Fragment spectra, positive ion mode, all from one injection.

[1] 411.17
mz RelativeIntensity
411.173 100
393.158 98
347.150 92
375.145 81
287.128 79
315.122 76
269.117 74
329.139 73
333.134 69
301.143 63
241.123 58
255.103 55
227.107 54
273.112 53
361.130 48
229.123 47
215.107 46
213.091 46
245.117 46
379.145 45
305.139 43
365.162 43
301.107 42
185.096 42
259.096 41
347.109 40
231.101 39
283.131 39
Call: Likely calcium adduct ion: CaC16H34NO6Cl+. RT = 5.1 min

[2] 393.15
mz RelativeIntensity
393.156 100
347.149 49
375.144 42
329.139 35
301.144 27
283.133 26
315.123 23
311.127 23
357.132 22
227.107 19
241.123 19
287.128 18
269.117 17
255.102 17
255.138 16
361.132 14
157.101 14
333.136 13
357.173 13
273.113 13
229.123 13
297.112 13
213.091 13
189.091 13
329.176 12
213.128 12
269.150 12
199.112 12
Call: No confident formula. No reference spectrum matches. RT = 5.2 min

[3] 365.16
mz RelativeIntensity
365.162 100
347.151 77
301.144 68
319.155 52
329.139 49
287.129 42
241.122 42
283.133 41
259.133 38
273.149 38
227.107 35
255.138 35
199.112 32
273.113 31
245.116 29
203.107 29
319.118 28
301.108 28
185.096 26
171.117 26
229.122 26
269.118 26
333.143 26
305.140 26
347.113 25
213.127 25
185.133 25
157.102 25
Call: Fragments with one fitting formula: 171.117 C13H15+. No confident formula. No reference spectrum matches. RT = 5.2 min

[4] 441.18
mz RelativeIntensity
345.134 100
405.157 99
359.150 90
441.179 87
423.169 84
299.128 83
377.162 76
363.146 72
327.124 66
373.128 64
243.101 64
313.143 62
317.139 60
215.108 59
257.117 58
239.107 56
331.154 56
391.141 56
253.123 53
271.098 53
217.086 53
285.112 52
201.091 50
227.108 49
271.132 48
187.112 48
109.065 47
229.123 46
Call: Reads as metal adduct ion. RT = 5.2 min

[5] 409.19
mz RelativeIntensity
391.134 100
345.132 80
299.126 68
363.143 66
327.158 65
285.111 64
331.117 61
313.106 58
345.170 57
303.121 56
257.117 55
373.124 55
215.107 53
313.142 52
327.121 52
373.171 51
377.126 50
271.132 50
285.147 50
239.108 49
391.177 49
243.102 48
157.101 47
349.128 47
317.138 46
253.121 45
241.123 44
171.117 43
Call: Likely calcium adduct ion: CaC17H36NO5Cl+. This scan alone may not settle the call. RT = 5.2 min

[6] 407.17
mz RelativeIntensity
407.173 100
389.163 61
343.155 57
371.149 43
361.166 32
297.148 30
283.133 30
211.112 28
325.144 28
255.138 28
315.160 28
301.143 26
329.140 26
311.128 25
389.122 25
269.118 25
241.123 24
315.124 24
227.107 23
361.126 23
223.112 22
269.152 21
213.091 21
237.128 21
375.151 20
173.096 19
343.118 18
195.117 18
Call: No confident formula. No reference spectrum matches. RT = 5.3 min

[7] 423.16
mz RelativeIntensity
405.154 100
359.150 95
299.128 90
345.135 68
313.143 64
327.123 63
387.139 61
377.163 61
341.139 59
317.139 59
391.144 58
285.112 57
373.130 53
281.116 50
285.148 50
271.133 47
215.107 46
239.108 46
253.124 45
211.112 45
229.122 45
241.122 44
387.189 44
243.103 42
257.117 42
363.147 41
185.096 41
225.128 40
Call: Likely calcium adduct ion: CaC16H33NO7S+. RT = 5.3 min

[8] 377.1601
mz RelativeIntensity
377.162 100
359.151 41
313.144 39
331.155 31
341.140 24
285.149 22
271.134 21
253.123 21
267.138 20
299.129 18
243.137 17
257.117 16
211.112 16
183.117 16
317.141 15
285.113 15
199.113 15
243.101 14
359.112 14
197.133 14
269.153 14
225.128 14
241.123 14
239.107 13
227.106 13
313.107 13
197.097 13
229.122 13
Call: No confident formula. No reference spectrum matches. RT = 5.3 min

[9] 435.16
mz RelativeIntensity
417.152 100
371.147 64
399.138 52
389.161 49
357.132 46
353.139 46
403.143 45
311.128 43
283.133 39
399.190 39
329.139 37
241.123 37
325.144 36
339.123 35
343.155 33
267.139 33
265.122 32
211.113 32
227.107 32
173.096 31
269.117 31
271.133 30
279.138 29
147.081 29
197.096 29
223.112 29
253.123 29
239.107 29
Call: Reads as metal adduct ion. RT = 5.4 min

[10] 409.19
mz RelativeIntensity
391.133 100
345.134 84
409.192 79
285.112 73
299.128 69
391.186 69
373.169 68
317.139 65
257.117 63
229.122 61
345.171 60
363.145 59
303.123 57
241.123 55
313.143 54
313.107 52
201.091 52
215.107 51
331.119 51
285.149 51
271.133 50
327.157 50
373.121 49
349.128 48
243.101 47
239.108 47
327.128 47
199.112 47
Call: Likely calcium adduct ion: CaC17H36NO5Cl+. This scan alone may not settle the call. RT = 5.4 min

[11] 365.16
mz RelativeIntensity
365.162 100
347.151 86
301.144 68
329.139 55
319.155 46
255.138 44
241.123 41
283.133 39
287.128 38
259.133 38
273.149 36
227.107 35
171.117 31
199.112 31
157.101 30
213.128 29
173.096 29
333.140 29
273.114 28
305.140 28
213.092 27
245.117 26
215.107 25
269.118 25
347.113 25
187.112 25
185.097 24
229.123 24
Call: Fragments with one fitting formula: 171.117 C13H15+. No confident formula. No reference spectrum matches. RT = 5.4 min

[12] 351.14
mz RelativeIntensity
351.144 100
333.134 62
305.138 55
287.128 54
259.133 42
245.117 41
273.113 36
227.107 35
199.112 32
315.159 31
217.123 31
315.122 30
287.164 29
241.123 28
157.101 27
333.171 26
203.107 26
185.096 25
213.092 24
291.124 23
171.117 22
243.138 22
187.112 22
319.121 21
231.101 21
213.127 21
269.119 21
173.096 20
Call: Likely calcium adduct ion: CaC18H28O2Cl+. RT = 5.4 min

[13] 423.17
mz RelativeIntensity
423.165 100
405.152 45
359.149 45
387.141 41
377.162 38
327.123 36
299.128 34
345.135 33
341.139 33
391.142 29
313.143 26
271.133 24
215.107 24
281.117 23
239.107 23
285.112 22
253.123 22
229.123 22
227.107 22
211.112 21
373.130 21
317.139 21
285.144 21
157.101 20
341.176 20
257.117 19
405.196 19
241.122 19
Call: Likely calcium adduct ion: CaC17H34NO6Cl+. RT = 5.4 min

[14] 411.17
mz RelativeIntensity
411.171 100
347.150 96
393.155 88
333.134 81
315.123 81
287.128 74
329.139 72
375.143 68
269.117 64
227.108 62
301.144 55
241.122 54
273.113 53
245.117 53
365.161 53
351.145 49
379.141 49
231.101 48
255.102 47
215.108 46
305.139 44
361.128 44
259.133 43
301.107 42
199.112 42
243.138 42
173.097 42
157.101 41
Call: Likely calcium adduct ion: CaC16H34NO6Cl+. RT = 5.5 min

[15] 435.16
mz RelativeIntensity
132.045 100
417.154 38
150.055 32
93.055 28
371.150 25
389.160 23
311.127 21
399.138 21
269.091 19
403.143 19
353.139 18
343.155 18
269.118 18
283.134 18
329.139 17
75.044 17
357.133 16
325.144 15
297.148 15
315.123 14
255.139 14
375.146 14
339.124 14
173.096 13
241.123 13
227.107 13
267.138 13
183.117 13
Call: Fragments with one fitting formula: 93.055 C3H9O3+, 75.044 C3H7O2+. No confident formula. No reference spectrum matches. RT = 5.5 min

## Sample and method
Source given for the study: environmental samples
Mass spectrometer: Q Exactive
Extract: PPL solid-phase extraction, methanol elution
Latitude and longitude as deposited: 34.85 N, 121.43 W
Material: seawater dissolved organic matter
Method: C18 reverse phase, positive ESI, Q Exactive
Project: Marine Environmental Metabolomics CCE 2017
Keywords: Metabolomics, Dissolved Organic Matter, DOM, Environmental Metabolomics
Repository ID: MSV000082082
